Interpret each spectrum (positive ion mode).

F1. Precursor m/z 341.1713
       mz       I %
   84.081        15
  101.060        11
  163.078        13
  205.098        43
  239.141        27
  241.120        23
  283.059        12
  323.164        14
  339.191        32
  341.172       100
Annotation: C16H25N2O6+; most likely C16H24N2O6 as [M+H]+. No structure assigned. This scan alone may not settle the call. Estimated probability 0.84. RT = 2.6 min

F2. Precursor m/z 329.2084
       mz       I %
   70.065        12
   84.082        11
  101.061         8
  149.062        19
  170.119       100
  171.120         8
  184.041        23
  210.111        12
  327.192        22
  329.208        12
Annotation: Ion formula probably C16H29N2O5+. Estimated probability 0.54. RT = 2.6 min

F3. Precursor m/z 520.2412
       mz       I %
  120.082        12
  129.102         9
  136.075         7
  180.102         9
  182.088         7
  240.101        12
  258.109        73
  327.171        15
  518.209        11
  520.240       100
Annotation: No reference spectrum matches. Formula: undetermined. Low-mass fragments fit 120.082 C8H10N+. RT = 2.8 min

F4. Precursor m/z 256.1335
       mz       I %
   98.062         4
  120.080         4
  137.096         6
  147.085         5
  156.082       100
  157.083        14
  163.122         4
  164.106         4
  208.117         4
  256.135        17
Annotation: Assigned ions: 164.106 C10H14NO+, 156.082 C11H10N+, 137.096 C9H13O+, 120.080 C8H10N+. Ion formula probably C16H18NO2+. Estimated probability 0.72. RT = 2.8 min.
Chance of each structure for C16H17NO2 [M+H]+: tert-butyl (NE)-N-(naphthalen-1-ylmethylidene)carbamate, CC(C)(C)OC(=O)N=Cc1cccc2ccccc12, p=0.16; something else, p=0.84

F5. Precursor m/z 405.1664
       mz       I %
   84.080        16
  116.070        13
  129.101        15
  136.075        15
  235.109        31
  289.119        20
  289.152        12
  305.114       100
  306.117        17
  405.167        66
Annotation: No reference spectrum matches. Formula: undetermined. Low-mass fragments fit 116.070 C5H10NO2+, 84.080 C5H10N+. RT = 2.8 min

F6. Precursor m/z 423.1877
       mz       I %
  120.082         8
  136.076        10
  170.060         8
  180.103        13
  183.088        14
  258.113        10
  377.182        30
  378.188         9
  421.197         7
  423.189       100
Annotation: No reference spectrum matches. Formula: undetermined. Mass differences fit CH2O2 to 377.182. Low-mass fragments fit 120.082 C8H10N+. RT = 2.8 min

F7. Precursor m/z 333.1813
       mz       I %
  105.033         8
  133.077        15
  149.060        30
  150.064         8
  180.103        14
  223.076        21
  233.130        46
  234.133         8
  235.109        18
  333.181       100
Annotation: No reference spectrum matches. Formula candidates: C18H25N2O4+ (73% of fragment height). RT = 2.9 min

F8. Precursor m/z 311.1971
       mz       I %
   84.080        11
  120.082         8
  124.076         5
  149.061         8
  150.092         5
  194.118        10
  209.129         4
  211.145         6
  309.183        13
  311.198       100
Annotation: Ion formula probably C16H27N2O4+. This spectrum alone may not be enough to confirm it. Estimated probability 0.50. RT = 2.9 min

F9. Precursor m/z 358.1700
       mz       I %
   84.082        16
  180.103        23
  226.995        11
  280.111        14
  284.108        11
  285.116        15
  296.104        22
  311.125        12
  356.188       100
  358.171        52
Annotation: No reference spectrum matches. Formula: undetermined. Low-mass fragments fit 84.082 C5H10N+. RT = 2.9 min

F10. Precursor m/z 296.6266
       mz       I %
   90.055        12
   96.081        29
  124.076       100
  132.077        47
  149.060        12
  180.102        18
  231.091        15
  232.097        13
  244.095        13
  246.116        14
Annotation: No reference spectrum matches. Formula: undetermined. Low-mass fragments fit 96.081 C6H10N+, 90.055 C3H8NO2+. RT = 3.4 min

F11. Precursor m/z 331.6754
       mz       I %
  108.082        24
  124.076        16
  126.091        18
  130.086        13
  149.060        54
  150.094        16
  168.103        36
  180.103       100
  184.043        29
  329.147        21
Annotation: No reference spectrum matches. Formula: undetermined. Low-mass fragments fit 108.082 C7H10N+. RT = 3.4 min

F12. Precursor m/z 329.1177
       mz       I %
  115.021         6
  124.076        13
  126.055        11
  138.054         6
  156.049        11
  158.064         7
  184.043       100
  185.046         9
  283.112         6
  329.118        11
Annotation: Assigned ions: 184.043 C8H10NO2S+, 158.064 C7H12NOS+, 156.049 C7H10NOS+, 126.055 C6H8NO2+, 124.076 C7H10NO+, 115.021 C5H7OS+. Ion formula probably C14H21N2O5S+. Estimated probability 0.62. RT = 3.4 min

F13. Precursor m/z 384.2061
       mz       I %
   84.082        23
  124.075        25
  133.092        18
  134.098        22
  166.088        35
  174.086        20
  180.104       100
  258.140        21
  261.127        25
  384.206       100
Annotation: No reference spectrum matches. Formula: undetermined. RT = 3.7 min

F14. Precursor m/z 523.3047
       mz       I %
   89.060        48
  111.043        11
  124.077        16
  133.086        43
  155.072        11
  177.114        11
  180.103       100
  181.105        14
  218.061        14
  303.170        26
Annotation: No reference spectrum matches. Formula: undetermined. Low-mass fragments fit 124.077 C7H10NO+, 89.060 C4H9O2+. RT = 3.8 min

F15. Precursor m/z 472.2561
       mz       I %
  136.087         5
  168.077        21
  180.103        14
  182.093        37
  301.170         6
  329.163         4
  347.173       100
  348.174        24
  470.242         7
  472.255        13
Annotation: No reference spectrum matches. Formula: undetermined. RT = 3.8 min

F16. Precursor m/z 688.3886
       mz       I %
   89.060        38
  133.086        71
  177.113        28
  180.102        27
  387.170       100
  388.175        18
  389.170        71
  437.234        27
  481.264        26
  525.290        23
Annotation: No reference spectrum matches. Formula: undetermined. Low-mass fragments fit 89.060 C4H9O2+. RT = 4.0 min

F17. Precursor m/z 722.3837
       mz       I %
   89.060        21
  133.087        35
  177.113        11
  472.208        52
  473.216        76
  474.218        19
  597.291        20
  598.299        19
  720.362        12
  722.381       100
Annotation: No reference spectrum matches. Formula: undetermined. Low-mass fragments fit 89.060 C4H9O2+. RT = 4.1 min

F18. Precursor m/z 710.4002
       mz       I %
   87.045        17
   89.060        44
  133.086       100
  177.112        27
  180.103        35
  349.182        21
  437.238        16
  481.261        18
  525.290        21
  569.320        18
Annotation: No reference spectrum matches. Formula: undetermined. Low-mass fragments fit 89.060 C4H9O2+, 87.045 C4H7O2+. RT = 4.1 min

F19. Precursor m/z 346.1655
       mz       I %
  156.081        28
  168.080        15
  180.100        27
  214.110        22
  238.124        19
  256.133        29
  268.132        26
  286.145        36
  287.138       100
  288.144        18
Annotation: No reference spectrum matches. Formula: undetermined. Mass differences fit C2H4O2 to 286.145. RT = 4.1 min

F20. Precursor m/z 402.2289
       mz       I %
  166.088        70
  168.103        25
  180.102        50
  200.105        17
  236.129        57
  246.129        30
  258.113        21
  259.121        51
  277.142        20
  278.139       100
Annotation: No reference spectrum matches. Formula: undetermined. RT = 4.4 min

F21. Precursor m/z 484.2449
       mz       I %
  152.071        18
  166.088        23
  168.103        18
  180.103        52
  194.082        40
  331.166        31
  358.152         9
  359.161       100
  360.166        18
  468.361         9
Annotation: Fragment formulas: 359.161 C19H23N2O5+, 194.082 C10H12NO3+. C26H34N3O6+; most likely C26H33N3O6 as [M+H]+. No structure assigned. Likely class: Tetrapyrroles and derivatives. Estimated probability 0.90. RT = 4.5 min

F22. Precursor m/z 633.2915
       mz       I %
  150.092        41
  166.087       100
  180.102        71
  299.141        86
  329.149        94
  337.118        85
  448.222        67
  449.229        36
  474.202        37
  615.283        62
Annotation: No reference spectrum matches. Formula candidates: C32H40F3N4O6+ (96% of fragment height). The first would be C32H39F3N4O6 as [M+H]+. Assuming C32H40F3N4O6+: assigned ions: 615.283 C32H38F3N4O5+, 150.092 C9H12NO+. Mass differences fit H2O to 615.283. RT = 4.5 min

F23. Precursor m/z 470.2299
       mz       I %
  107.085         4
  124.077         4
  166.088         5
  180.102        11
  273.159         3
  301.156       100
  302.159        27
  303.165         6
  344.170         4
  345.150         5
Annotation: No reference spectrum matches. Formula candidates: C25H32N3O6+ (93% of fragment height). RT = 4.6 min

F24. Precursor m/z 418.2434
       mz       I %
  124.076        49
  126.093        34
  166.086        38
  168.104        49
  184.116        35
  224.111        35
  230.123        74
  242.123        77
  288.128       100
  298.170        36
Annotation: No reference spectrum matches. Formula: undetermined. Low-mass fragments fit 126.093 C7H12NO+. RT = 4.9 min

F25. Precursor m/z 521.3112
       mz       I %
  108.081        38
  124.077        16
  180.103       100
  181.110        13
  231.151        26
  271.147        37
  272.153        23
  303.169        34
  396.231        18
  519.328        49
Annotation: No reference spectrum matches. Formula: undetermined. Low-mass fragments fit 124.077 C7H10NO+, 108.081 C7H10N+. RT = 5.5 min

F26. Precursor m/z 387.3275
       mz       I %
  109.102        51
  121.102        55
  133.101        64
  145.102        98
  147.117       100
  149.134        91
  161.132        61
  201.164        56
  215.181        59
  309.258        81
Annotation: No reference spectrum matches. Formula candidates: C26H43O2+ (92% of fragment height). Assuming C26H43O2+: fragment formulas: 149.134 C11H17+, 147.117 C11H15+, 145.102 C11H13+. RT = 5.9 min

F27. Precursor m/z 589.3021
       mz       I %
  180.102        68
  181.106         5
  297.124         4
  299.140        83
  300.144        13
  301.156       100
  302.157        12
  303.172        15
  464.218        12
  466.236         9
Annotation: Fragments: 464.218 C26H30N3O5+, 303.172 C17H23N2O3+, 301.156 C17H21N2O3+, 299.140 C17H19N2O3+. [M+H]+ of C33H40N4O6; a weak lead is C=CC1=C(C)C(Cc2[nH]c(Cc3[nH]c(C=C4NC(=O)C(C)=C4CC)c(C)c3CCC(=O)O)c(CCC(=O)O)c2C)NC1=O or something close to it. Likely class: Tetrapyrroles and derivatives. Estimated probability 0.51. RT = 6.7 min

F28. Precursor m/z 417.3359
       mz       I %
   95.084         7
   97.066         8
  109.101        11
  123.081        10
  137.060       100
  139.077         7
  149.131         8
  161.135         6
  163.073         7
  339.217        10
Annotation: Fragment formulas: 137.060 C8H9O2+, 123.081 C8H11O+, 109.101 C8H13+. C27H45O3+; most likely C27H44O3 as [M+H]+. No structure assigned. Estimated probability 0.71. RT = 7.2 min

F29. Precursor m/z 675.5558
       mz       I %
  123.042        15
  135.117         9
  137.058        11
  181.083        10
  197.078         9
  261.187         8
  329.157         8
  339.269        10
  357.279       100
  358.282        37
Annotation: Ion formula probably C42H75O6+. Estimated probability 0.55. RT = 9.8 min

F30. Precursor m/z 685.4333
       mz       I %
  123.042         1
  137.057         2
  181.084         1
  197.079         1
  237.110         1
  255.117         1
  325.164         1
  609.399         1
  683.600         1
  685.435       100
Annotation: Ion formula probably C42H63NaO4P+. This ion alone may not settle the call. RT = 11.2 min

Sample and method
Source: Homo sapiens
Instrument: maXis
Study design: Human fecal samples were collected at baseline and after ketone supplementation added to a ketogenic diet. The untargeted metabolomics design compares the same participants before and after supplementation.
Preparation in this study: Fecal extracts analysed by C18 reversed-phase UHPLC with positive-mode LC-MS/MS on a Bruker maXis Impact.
Sample metadata: time: post supplementation; treatment: ketone supplementation with ketogenic diet; material: feces; method: C18 RP-UHPLC, positive mode, Bruker maXis Impact
Data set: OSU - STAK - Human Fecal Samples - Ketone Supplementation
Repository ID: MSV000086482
